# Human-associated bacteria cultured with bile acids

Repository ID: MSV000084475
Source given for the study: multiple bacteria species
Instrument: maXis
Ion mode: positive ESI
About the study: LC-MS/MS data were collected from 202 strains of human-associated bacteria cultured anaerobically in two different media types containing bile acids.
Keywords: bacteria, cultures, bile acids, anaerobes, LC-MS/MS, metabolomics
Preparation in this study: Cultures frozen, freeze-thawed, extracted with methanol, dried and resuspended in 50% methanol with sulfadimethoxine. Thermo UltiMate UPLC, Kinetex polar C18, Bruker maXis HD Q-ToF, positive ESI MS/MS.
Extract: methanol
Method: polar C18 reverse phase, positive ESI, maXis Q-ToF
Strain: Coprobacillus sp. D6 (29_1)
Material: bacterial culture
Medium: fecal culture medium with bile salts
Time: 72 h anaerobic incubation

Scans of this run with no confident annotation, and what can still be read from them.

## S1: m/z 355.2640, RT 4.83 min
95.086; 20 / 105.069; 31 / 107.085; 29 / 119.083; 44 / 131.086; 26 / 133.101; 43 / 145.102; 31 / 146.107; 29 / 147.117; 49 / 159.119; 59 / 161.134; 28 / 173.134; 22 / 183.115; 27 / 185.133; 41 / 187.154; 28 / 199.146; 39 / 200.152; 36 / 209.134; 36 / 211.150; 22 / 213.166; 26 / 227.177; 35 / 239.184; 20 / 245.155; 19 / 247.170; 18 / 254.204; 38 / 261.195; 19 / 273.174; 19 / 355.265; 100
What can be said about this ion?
The ion is C24H35O2+.

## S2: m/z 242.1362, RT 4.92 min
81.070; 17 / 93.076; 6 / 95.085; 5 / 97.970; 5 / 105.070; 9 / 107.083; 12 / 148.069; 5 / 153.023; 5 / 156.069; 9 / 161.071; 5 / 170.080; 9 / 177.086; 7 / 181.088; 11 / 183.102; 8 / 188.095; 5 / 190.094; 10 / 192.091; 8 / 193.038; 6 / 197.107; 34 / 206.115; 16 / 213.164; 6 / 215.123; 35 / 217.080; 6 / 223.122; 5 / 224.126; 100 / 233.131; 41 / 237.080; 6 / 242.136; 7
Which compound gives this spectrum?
Mass differences fit H2O to 224.126, 2 H2O to 206.115. By mass alone: 95.085 C7H11+.

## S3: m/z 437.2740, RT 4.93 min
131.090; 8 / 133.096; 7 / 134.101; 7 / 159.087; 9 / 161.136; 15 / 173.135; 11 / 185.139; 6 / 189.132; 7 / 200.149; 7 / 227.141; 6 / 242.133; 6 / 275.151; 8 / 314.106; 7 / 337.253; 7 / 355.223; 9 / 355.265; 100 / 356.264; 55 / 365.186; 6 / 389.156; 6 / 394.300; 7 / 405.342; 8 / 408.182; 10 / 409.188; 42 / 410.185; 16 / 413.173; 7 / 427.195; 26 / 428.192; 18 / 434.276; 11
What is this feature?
Tentative composition C25H41O4S+. This scan alone may not settle the call. Much of the strong signal is not assigned to this ion.

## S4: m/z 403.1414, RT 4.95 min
125.994; 8 / 153.980; 6 / 155.991; 7 / 173.130; 16 / 185.094; 6 / 202.025; 6 / 205.999; 6 / 209.071; 6 / 214.118; 6 / 216.109; 6 / 228.123; 5 / 235.140; 7 / 239.176; 6 / 257.260; 7 / 263.104; 9 / 281.060; 7 / 319.068; 11 / 327.079; 10 / 345.097; 8 C18H17O7+ (C3H6O lost) / 355.093; 13 / 356.082; 6 / 357.096; 15 C19H17O7+ (C2H6O lost) / 358.061; 13 / 373.091; 100 C19H17O8+ (C2H6 lost) / 374.095; 14 / 375.097; 15 / 388.110; 29 / 403.141; 24 C21H23O8+ precursor
What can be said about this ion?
Likely formula C21H22O8 ([M+H]+, ion C21H23O8+). Likely class: Flavonoids. This scan alone may not settle the call.

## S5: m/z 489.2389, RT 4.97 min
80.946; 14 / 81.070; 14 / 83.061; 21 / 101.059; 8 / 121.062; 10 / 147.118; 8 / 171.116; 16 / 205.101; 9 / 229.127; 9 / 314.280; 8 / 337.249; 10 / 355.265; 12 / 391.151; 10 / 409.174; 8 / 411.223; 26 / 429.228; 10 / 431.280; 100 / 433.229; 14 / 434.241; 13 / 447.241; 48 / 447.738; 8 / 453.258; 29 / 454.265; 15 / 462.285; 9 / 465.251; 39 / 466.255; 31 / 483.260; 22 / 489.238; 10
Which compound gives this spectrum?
By mass alone: 171.116 C13H15+, 83.061 C4H7N2+, 81.070 C6H9+.

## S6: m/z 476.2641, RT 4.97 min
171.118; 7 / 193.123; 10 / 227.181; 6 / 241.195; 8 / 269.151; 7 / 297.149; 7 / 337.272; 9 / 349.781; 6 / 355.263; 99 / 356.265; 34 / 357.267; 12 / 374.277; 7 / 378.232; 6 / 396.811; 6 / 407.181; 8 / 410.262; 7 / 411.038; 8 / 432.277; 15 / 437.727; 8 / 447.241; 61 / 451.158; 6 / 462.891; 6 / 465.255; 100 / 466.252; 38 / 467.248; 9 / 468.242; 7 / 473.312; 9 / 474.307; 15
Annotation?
By mass alone: 171.118 C13H15+.

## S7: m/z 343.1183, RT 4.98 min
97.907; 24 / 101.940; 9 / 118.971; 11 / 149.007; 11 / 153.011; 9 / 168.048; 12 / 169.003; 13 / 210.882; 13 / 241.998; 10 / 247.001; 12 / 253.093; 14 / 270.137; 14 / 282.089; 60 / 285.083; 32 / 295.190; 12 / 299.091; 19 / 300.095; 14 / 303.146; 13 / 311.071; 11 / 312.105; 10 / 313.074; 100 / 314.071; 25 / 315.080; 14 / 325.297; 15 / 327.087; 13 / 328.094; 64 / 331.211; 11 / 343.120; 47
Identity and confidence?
Likely formula C19H18O6 ([M+H]+, ion C19H19O6+). Much of the strong signal is not assigned to this ion.

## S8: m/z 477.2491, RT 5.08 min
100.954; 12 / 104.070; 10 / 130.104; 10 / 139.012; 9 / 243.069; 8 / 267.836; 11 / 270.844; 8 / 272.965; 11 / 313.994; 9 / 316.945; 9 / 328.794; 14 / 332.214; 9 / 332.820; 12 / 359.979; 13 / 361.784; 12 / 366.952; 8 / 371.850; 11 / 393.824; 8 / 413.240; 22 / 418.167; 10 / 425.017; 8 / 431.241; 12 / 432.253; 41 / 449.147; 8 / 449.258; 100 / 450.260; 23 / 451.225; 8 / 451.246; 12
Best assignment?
Tentative composition C27H33N4O4+. This scan alone may not settle the call.

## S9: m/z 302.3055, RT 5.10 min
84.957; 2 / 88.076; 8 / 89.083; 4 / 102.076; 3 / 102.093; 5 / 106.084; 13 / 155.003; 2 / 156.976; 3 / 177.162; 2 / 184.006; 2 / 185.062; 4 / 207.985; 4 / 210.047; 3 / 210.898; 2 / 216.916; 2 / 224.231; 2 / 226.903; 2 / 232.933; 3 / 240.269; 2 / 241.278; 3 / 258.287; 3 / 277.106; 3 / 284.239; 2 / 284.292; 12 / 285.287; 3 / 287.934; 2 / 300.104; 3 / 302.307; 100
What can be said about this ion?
Tentative composition C18H40NO2+.

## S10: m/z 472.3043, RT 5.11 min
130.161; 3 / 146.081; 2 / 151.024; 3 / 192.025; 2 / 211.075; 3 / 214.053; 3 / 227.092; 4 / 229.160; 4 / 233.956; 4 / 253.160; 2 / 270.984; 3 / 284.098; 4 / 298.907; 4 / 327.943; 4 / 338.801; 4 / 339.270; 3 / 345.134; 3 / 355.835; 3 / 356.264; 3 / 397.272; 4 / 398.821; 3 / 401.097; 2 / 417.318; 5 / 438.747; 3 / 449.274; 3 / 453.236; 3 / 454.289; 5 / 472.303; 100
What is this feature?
The ion is C26H43NNaO5+. This scan alone may not settle the call.

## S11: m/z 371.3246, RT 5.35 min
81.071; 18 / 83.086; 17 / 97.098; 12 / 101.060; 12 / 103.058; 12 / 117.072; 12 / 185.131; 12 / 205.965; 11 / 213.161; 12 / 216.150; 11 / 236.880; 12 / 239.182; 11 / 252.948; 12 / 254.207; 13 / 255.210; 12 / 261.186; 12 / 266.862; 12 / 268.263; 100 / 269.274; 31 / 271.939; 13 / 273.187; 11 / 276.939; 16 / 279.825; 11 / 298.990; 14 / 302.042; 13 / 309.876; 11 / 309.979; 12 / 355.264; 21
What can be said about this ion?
Tentative composition C21H43N2O3+. This scan alone may not settle the call. Much of the strong signal is not assigned to this ion.

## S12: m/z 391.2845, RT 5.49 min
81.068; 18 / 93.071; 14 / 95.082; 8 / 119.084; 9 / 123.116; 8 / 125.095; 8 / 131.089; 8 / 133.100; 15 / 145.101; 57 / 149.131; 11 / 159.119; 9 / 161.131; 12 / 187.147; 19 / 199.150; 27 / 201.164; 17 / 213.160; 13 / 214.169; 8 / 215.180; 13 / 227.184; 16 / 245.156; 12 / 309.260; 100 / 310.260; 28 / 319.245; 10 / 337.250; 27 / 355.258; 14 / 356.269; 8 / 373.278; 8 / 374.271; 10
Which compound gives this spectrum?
The ion is C24H39O4+. This scan alone may not settle the call.

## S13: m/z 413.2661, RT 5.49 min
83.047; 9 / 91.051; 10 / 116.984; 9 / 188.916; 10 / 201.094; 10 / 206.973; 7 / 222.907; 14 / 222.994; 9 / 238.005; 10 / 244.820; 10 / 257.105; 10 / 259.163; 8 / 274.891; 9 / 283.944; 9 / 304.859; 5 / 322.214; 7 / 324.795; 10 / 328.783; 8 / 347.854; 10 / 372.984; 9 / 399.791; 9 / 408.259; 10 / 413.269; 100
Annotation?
Tentative composition C24H38NaO4+. This scan alone may not settle the call.

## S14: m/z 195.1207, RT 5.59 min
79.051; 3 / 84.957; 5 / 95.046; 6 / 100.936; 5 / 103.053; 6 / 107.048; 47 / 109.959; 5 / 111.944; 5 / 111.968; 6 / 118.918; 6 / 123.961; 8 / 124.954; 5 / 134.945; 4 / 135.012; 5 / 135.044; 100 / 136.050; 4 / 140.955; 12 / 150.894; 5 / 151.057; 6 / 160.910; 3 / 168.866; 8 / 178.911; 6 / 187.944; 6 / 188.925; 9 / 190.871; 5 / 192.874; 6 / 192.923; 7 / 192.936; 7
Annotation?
The ion is C11H16NO2+. The selected precursor is its M+1 isotope peak.

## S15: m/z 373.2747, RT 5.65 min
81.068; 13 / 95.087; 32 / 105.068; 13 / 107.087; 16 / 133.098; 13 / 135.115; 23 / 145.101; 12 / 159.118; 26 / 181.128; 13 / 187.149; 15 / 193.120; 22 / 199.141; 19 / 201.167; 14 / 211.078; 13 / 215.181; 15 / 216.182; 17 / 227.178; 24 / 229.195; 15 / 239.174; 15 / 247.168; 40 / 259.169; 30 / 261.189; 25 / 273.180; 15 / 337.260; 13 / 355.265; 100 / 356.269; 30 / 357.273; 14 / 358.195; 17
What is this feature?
The ion is C24H37O3+.

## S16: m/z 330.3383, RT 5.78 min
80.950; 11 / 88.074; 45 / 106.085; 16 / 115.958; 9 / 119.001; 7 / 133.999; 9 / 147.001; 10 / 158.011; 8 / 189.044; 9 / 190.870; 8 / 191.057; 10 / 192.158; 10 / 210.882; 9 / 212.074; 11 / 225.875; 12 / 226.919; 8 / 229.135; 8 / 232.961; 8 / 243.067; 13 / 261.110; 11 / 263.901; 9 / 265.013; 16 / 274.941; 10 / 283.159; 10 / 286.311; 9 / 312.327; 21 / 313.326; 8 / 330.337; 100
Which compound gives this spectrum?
The ion is C20H44NO2+. This scan alone may not settle the call.

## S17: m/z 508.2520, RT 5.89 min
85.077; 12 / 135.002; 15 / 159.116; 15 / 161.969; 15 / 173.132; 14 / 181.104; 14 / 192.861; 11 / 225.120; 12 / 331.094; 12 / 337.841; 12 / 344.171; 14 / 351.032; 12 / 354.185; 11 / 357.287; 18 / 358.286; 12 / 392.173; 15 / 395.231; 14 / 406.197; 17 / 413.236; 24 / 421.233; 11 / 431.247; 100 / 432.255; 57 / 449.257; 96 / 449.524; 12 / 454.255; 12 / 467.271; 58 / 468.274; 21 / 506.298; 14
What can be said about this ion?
By mass alone: 159.116 C12H15+, 85.077 C4H9N2+.

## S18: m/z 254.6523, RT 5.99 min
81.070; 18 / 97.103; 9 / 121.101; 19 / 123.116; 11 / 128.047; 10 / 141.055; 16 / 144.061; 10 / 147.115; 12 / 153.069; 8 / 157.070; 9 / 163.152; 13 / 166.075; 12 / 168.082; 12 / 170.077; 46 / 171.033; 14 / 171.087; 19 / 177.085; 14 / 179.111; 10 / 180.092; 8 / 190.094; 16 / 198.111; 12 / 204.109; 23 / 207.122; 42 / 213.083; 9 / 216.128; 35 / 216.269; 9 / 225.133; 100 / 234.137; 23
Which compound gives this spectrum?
No annotation.

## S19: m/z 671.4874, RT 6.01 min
101.059; 5 C5H9O2+ / 109.103; 10 / 117.998; 4 / 135.114; 4 / 151.076; 4 C9H11O2+ / 151.112; 5 C10H15O+ / 175.149; 6 C13H19+ / 176.158; 5 / 205.159; 5 C14H21O+ / 215.176; 11 / 229.199; 7 / 243.176; 5 / 243.218; 7 / 275.156; 5 / 275.203; 8 / 277.139; 16 / 301.225; 4 / 331.215; 4 / 341.277; 4 / 355.287; 5 / 357.279; 100 C24H37O2+ / 358.280; 43 / 359.287; 5 / 415.282; 10 C26H39O4+ / 431.250; 6 / 450.733; 5 / 635.887; 6 / 656.377; 6
Identity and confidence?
Likely formula C41H66O7 ([M+H]+, ion C41H67O7+). This scan alone may not settle the call.
Chance of each structure for C41H66O7 [M+H]+: CC(CCC(=O)O)C1CCC2C3CCC4CC(OC5OC6OC(C)(C)C7CCC8C(C)CCC(C5C)C68O7)CCC4(C)C3CC(O)C12C 0.26 | other 0.74
